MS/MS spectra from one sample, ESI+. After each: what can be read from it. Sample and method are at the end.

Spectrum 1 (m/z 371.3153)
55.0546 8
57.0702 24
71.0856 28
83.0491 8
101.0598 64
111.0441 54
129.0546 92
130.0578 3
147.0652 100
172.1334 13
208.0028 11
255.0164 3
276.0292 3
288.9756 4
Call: Likely Di(2-ethylhexyl) adipate, CCCCC(CC)COC(=O)CCCCC(=O)OCC(CC)CCCC (C22H42O4, [M+H]+). Class: Fatty Acyls. tR 0.3 min.
Peaks: m/z 147.0652 C6H11O4+; m/z 129.0546 C6H9O3+; m/z 111.0441 C6H7O2+; m/z 101.0598 C5H9O2+; m/z 83.0491 C5H7O+; m/z 71.0856 C5H11+; m/z 57.0702 C4H9+ (piece *CCCC); m/z 55.0546 C4H7+
Candidates for C22H42O4 [M+H]+, with the chance of each: Di(2-ethylhexyl) adipate, CCCCC(CC)COC(=O)CCCCC(=O)OCC(CC)CCCC: 89%; other: 11%

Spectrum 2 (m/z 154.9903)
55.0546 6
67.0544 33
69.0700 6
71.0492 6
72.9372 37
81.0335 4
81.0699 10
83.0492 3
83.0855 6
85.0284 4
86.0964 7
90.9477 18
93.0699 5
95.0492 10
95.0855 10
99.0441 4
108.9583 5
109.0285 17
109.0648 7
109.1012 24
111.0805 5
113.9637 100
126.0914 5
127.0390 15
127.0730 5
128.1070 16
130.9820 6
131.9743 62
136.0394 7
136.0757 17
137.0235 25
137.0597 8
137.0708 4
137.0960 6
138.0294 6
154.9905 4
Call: Likely iron adduct ion: FeC4H7N2O+. tR 0.3 min.

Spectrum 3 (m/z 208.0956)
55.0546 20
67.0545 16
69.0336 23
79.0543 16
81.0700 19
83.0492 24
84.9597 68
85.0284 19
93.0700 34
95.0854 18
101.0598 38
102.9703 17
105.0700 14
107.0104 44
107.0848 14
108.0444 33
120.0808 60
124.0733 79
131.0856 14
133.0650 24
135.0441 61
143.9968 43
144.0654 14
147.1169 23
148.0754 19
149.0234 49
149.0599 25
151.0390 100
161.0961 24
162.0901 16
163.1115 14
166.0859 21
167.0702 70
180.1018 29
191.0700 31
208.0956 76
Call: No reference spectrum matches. No confident formula. Neutral losses: NH3 to 191.0700, CO to 180.1018, C2H2O to 166.0859, C2H4O2 to 148.0754. Fragments with one fitting formula: 148.0754 C9H10NO+, 144.0654 C6H10NO3+, 131.0856 C10H11+, 120.0808 C8H10N+, 108.0444 C6H6NO+, 105.0700 C8H9+, 101.0598 C5H9O2+, 95.0854 C7H11+, 93.0700 C7H9+, 85.0284 C4H5O2+, 83.0492 C5H7O+, 81.0700 C6H9+, 79.0543 C6H7+, 69.0336 C4H5O+, 67.0545 C5H7+, 55.0546 C4H7+. Often a marker: 120.0808 (phenylalanine immonium); isomers are possible. tR 0.4 min.

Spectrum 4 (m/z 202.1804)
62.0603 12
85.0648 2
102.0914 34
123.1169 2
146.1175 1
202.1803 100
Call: Likely 4-Hydroxy-1-(2-hydroxyethyl)-2,2,6,6-tetramethylpiperidine, CC1(C)CC(O)CC(C)(C)N1CCO (C11H23NO2, [M+H]+). Class: Piperidines. tR 0.3 min.
Peaks: m/z 202.1803 C11H24NO2+ precursor; m/z 123.1169 C9H15+ (loss of C2H9NO2); m/z 102.0914 C5H12NO+ (loss of C6H12O); m/z 85.0648 C5H9O+ (loss of C6H15NO); m/z 62.0603 C2H8NO+ (loss of C9H16O)
Candidates for C11H23NO2 [M+H]+, with the chance of each: 4-Hydroxy-1-(2-hydroxyethyl)-2,2,6,6-tetramethylpiperidine, CC1(C)CC(O)CC(C)(C)N1CCO: 78%; 1-(2-hydroxyethyl)-2,2,5,6-tetramethylpiperidin-4-ol, CC1C(O)CC(C)(C)N(CCO)C1C: 4%; 1-(2-hydroxyethyl)-2,2,5,5-tetramethylpiperidin-4-ol, CC1(C)CN(CCO)C(C)(C)CC1O: 4%; other: 14%

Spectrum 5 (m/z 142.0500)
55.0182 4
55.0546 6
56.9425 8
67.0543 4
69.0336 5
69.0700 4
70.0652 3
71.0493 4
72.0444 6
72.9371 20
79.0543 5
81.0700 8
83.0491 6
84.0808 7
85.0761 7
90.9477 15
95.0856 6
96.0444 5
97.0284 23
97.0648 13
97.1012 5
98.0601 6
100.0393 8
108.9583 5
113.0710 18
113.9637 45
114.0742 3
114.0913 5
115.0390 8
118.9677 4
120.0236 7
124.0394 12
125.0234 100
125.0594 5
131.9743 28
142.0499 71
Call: Ion formula C6H8NO3+; adduct and structure open. This scan alone may not settle the call. tR 0.4 min.

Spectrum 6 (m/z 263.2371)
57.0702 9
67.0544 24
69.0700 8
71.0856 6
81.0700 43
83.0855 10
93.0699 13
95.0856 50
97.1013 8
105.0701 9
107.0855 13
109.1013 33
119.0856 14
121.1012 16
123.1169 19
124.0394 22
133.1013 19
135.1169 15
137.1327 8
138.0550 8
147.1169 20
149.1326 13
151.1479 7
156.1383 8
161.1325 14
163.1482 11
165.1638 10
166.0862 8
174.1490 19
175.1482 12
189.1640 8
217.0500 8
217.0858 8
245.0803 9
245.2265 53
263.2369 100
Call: Ion formula C18H31O+; adduct and structure open. Class: Fatty Acyls. tR 0.4 min.
Peaks: m/z 263.2369 C18H31O+ precursor; m/z 245.2265 C18H29+ (loss of H2O); m/z 189.1640 C14H21+ (loss of C4H10O); m/z 175.1482 C13H19+ (loss of C5H12O); m/z 165.1638 C12H21+ (loss of C6H10O); m/z 163.1482 C12H19+ (loss of C6H12O); m/z 161.1325 C12H17+ (loss of C6H14O); m/z 151.1479 C11H19+ (loss of C7H12O); m/z 149.1326 C11H17+ (loss of C7H14O); m/z 147.1169 C11H15+ (loss of C7H16O); m/z 137.1327 C10H17+ (loss of C8H14O); m/z 135.1169 C10H15+ (loss of C8H16O); m/z 133.1013 C10H13+ (loss of C8H18O); m/z 123.1169 C9H15+ (loss of C9H16O); m/z 121.1012 C9H13+ (loss of C9H18O); m/z 119.0856 C9H11+ (loss of C9H20O); m/z 109.1013 C8H13+ (loss of C10H18O); m/z 107.0855 C8H11+ (loss of C10H20O); m/z 105.0701 C8H9+ (loss of C10H22O); m/z 97.1013 C7H13+ (loss of C11H18O); m/z 95.0856 C7H11+ (loss of C11H20O); m/z 93.0699 C7H9+ (loss of C11H22O); m/z 83.0855 C6H11+ (loss of C12H20O); m/z 81.0700 C6H9+ (loss of C12H22O); m/z 71.0856 C5H11+ (loss of C13H20O); m/z 69.0700 C5H9+ (loss of C13H22O); m/z 67.0544 C5H7+ (loss of C13H24O); m/z 57.0702 C4H9+

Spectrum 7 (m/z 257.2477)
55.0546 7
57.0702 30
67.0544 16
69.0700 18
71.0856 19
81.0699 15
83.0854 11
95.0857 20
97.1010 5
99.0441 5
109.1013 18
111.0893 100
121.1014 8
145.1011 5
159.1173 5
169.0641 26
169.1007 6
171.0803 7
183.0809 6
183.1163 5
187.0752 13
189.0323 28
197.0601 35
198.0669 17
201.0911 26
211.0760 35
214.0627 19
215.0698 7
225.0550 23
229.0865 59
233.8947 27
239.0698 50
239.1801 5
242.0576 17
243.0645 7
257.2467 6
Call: Tentative composition C16H33O2+. This scan alone may not settle the call. tR 0.2 min.

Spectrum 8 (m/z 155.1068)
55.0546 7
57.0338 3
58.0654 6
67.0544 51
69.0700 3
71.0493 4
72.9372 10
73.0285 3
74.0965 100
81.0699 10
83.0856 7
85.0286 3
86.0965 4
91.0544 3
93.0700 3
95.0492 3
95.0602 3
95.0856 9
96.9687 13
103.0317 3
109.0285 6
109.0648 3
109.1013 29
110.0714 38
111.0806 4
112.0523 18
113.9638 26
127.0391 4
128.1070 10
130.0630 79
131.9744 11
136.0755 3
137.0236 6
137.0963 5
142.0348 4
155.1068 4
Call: C9H15O2+; most likely C9H14O2 as [M+H]+. No structure assigned. Some main peaks are unassigned, so the spectrum may be mixed. tR 0.2 min.

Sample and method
Species named by the depositors: Alternaria
MS platform: Q Exactive
Study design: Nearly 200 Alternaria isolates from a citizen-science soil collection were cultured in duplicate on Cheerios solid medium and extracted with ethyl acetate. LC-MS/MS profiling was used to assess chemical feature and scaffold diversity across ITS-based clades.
Extract: ethyl acetate
Material: fungal culture extract
Time: 3 weeks
Method: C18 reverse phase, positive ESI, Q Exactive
Study: Chemical and Genetic Fungal Diversity
Tags: LCMS, ALTERNARIA
MassIVE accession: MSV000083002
